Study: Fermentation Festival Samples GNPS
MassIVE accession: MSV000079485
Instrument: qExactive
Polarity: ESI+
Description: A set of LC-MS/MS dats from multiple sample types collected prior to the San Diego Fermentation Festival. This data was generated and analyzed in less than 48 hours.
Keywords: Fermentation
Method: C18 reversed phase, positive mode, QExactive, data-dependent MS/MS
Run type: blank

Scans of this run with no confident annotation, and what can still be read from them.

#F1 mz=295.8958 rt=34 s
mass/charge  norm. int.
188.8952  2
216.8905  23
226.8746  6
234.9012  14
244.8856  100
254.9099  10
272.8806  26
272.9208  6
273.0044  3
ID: Likely inorganic or metal-containing ion. Estimated probability 0.80.

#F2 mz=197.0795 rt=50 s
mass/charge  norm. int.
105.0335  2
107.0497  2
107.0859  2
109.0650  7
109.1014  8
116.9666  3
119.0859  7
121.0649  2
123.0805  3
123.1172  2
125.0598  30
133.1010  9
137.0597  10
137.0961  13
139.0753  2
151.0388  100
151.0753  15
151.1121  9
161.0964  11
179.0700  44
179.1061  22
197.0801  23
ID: Small ions: 137.0961 C9H13O+, 125.0598 C7H9O2+, 119.0859 C9H11+, 109.1014 C8H13+, 109.0650 C7H9O+.

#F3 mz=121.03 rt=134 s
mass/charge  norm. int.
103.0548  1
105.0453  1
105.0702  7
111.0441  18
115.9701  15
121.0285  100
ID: No annotation.

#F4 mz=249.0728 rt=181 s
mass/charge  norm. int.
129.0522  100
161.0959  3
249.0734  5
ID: Unassigned.

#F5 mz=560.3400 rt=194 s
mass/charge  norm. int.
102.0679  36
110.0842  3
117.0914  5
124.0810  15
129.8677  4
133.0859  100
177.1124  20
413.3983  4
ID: Small ions: 133.0859 C6H13O3+, 117.0914 C6H13O2+. Commonly read as 133.0859 (polyethylene glycol unit), though other structures fit.

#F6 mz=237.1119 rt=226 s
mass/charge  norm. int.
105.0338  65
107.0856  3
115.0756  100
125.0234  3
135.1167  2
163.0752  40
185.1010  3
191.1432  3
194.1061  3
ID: Small ions: 115.0756 C6H11O2+.

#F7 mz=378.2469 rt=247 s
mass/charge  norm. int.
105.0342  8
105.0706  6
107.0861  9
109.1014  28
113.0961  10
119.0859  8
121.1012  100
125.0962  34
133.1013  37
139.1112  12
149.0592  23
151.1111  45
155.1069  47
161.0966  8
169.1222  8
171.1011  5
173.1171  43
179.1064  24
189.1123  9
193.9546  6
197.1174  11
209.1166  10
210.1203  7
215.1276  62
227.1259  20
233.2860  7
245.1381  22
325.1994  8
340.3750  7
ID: Small ions: 173.1171 C9H17O3+, 169.1222 C10H17O2+, 155.1069 C9H15O2+, 133.1013 C10H13+, 125.0962 C8H13O+, 121.1012 C9H13+, 119.0859 C9H11+, 113.0961 C7H13O+, 109.1014 C8H13+, 107.0861 C8H11+, 105.0706 C8H9+.

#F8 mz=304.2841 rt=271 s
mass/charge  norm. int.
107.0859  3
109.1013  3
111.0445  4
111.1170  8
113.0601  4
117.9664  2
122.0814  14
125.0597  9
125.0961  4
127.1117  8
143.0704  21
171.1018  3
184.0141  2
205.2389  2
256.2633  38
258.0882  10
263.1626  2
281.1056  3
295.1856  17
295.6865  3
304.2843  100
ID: Small ions: 122.0814 C4H12NO3+.

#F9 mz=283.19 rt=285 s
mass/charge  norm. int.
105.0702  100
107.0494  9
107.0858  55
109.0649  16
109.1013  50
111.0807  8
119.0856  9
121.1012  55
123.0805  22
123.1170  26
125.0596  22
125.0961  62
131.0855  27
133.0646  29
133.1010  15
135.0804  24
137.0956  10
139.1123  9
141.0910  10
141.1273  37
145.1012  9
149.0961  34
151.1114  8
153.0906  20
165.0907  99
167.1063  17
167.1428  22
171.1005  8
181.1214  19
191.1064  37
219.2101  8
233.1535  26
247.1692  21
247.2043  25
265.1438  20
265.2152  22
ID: Small ions: 149.0961 C10H13O+, 141.1273 C9H17O+, 141.0910 C8H13O2+, 139.1123 C9H15O+, 135.0804 C9H11O+, 133.1010 C10H13+, 125.0961 C8H13O+, 125.0596 C7H9O2+, 123.1170 C9H15+, 123.0805 C8H11O+, 121.1012 C9H13+, 119.0856 C9H11+, 111.0807 C7H11O+, 109.1013 C8H13+, 109.0649 C7H9O+, 107.0858 C8H11+, 107.0494 C7H7O+, 105.0702 C8H9+.

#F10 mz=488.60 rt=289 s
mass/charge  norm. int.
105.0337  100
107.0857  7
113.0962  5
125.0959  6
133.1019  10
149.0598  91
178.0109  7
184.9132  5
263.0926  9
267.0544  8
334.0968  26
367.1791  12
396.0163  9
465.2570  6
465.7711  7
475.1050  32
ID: Small ions: 125.0959 C8H13O+, 113.0962 C7H13O+, 107.0857 C8H11+.

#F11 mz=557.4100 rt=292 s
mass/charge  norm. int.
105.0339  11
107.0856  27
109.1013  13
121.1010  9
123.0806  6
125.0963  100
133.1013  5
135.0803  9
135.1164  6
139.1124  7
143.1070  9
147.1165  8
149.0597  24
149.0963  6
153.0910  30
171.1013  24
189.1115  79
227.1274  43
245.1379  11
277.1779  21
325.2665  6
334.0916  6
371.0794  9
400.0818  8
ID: Small ions: 149.0963 C10H13O+, 147.1165 C11H15+, 143.1070 C8H15O2+, 139.1124 C9H15O+, 135.1164 C10H15+, 135.0803 C9H11O+, 133.1013 C10H13+, 125.0963 C8H13O+, 123.0806 C8H11O+, 121.1010 C9H13+, 109.1013 C8H13+, 107.0856 C8H11+.

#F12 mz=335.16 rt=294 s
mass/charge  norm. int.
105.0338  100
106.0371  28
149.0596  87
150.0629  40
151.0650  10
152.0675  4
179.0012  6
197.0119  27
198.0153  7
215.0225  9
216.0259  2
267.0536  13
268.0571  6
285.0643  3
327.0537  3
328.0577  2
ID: Unknown.

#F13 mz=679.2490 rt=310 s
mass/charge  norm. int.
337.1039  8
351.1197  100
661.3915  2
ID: Unknown.

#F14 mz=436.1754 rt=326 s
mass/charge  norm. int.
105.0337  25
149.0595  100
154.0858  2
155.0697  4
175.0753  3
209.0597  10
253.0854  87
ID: No confident match or formula.

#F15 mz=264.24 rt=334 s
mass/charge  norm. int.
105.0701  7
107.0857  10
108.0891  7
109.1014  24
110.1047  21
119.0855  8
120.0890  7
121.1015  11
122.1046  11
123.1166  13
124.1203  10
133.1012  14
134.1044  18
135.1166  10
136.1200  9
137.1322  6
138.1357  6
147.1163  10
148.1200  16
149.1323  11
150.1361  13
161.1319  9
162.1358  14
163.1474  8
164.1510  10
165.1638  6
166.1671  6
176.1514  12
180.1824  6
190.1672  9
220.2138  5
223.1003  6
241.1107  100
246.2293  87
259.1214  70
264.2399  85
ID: Ion formula C18H31O+; adduct and structure open. The selected precursor is its M+1 isotope peak.

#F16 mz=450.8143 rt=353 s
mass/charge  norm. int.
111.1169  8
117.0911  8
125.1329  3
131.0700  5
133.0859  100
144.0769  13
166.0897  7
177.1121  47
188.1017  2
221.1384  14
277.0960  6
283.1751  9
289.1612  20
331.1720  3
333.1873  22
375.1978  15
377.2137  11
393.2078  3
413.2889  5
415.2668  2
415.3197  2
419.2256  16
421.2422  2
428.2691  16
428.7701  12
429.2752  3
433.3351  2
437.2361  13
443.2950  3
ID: Small ions: 133.0859 C6H13O3+, 117.0911 C6H13O2+, 111.1169 C8H15+. Commonly read as 133.0859 (polyethylene glycol unit), though other structures fit.
